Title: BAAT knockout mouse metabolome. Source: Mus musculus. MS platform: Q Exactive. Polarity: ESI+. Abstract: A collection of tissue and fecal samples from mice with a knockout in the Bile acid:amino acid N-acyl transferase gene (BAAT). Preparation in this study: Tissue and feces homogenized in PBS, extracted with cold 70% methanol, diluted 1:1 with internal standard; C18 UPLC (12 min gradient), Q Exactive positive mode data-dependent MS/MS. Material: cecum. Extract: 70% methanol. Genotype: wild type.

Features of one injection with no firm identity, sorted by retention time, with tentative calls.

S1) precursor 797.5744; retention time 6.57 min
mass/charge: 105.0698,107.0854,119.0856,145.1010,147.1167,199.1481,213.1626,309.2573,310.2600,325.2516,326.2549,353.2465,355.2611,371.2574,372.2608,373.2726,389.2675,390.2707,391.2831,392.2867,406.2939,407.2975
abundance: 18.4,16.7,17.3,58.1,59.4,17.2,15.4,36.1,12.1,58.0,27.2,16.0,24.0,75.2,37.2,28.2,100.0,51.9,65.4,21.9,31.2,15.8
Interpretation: Best ion formula, uncertain: C48H78NO8+. The selected precursor is its M+1 isotope peak.

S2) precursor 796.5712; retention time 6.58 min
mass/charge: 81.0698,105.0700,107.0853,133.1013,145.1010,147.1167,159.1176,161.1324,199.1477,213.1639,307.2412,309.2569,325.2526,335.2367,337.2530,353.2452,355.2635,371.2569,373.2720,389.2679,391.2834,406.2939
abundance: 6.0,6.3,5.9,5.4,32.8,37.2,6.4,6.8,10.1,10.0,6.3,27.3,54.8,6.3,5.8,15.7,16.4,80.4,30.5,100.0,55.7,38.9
label: C6H9+,C8H9+,C8H11+,C10H13+,C11H13+,C11H15+,C12H15+,C12H17+,C15H19+,C16H21+,C23H31+,C23H33+,C23H33O+,C24H31O+,C24H33O+,-,C24H35O2+,C24H35O3+,C24H37O3+,C24H37O4+,C24H39O4+,C24H40NO4+
Interpretation: Best ion formula, uncertain: C48H78NO8+.

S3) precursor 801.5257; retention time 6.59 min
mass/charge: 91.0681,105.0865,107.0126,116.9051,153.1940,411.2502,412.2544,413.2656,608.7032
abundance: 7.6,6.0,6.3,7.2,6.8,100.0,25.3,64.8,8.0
label: -,-,-,-,-,C24H36NaO4+,-,C24H38NaO4+,-
Interpretation: Best ion formula, uncertain: C48H74NaO8+. Another ion of the same compound would help confirm this.

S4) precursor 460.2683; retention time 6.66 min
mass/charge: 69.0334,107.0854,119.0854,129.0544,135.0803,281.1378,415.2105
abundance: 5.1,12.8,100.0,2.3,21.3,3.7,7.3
label: C4H5O+,C8H11+,C9H11+,-,C9H11O+,-,C24H31O6+
Interpretation: Best ion formula, uncertain: C26H38NO6+. A better scan would help confirm this.

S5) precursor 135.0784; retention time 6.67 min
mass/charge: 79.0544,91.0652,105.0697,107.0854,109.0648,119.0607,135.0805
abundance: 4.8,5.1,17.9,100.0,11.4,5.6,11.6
label: C6H7+,-,C8H9+,C8H11+,C7H9O+,-,C9H11O+ (precursor)
Interpretation: Ion C9H11O+, likely [M+H]+ of C9H10O; structure open.
Chance of each structure for C9H10O [M+H]+: Cinnamic alcohol, OCC=Cc1ccccc1 28%; 2,4-Dimethylbenzaldehyde, Cc1ccc(C=O)c(C)c1 11%; 2-but-1-en-3-yn-2-ylpent-2-enal, C#CC(=C)C(C=O)=CCC 3%; something else 58%

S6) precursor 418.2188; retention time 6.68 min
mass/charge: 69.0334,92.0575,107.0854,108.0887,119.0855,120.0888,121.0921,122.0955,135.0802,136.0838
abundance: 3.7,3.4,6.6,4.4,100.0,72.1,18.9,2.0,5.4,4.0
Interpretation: Low-mass fragments fit 135.0802 C9H11O+, 119.0855 C9H11+, 107.0854 C8H11+. No confident formula. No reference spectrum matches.

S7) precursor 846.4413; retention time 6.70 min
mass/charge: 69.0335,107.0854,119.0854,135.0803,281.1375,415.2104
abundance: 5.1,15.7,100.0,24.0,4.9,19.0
label: C4H5O+,C8H11+,C9H11+,C9H11O+,C15H21O5+,C24H31O6+
Interpretation: [2M+NH4]+ of C24H30O6; a weak lead is Eplerenone, COC(=O)C1CC2=CC(=O)CCC2(C)C23OC2CC2(C)C(CCC24CCC(=O)O4)C13 or something close to it. Likely class: Steroids and steroid derivatives. Another ion of the same compound would help confirm this.

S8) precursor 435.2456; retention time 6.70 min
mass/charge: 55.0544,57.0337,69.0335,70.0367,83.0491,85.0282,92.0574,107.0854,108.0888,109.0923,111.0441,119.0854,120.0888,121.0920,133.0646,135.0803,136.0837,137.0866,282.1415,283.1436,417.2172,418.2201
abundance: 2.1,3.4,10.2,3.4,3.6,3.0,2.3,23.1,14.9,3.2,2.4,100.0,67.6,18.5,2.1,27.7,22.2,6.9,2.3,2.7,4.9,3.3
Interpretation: Low-mass fragments fit 135.0803 C9H11O+, 119.0854 C9H11+, 107.0854 C8H11+, 69.0335 C4H5O+. No confident formula. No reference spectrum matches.

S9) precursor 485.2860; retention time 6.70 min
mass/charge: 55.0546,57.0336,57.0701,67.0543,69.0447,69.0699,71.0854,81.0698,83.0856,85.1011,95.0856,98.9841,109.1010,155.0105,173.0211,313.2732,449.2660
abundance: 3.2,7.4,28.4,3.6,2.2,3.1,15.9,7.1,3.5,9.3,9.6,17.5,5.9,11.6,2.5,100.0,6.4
label: -,C3H5O+,C4H9+,-,-,-,C5H11+,C6H9+,-,C6H13+,C7H11+,H4O4P+,C8H13+,C3H8O5P+,-,C19H37O3+,C22H42O7P+
Interpretation: A weak lead: LPG 16:0, C22H45O9P, [M+H]+.

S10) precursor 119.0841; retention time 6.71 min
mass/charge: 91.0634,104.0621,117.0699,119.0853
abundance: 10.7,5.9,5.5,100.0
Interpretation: The ion is C9H11+.

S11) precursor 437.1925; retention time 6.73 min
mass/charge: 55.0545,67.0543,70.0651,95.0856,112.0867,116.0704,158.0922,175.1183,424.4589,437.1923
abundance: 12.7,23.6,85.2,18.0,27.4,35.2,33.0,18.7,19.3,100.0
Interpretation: Low-mass fragments fit 158.0922 C6H12N3O2+, 116.0704 C5H10NO2+, 112.0867 C5H10N3+, 95.0856 C7H11+, 70.0651 C4H8N+, 67.0543 C5H7+, 55.0545 C4H7+. Commonly read as 70.0651 (proline immonium), though other structures fit. Tentative formulas, best first: C22H25N6O4+ (91% of fragment height). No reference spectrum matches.

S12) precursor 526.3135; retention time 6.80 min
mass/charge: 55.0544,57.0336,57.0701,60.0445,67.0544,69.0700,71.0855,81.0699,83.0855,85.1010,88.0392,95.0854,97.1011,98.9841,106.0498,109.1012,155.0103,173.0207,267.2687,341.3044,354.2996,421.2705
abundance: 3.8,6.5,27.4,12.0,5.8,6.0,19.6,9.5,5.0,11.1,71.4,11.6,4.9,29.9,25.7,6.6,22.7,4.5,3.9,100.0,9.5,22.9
label: -,C3H5O+,C4H9+,C2H6NO+,C5H7+,C5H9+,C5H11+,C6H9+,C6H11+,C6H13+,C3H6NO2+,C7H11+,C7H13+,H4O4P+,C3H8NO3+,C8H13+,C3H8O5P+,C3H10O6P+,-,C21H41O3+,C21H40NO3+,C21H42O6P+
Interpretation: A weak lead: LPS 18:0, C24H48NO9P, [M+H]+.

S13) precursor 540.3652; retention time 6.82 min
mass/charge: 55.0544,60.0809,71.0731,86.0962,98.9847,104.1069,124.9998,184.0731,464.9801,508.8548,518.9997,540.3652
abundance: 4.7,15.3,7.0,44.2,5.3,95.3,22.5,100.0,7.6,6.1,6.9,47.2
label: C4H7+,C3H10N+,-,C5H12N+,H4O4P+,C5H14NO+,C2H6O4P+,C5H15NO4P+,-,-,-,C26H55NO8P+ (precursor)
Interpretation: Ion C26H55NO8P+, likely [M+H]+ of C26H54NO8P; structure open. Likely class: Glycerophospholipids.

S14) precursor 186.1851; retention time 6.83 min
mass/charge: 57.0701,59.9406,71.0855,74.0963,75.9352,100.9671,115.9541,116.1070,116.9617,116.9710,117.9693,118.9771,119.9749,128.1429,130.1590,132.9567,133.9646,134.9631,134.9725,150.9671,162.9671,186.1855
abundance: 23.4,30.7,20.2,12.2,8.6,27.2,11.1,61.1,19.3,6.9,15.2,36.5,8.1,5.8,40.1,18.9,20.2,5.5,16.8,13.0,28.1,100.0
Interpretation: Ion C11H24NO+, likely [M+H]+ of C11H23NO; structure open.

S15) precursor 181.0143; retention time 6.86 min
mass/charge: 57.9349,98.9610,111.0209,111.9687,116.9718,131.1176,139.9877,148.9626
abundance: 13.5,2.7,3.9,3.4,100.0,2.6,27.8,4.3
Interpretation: Reads as inorganic or metal-containing ion.
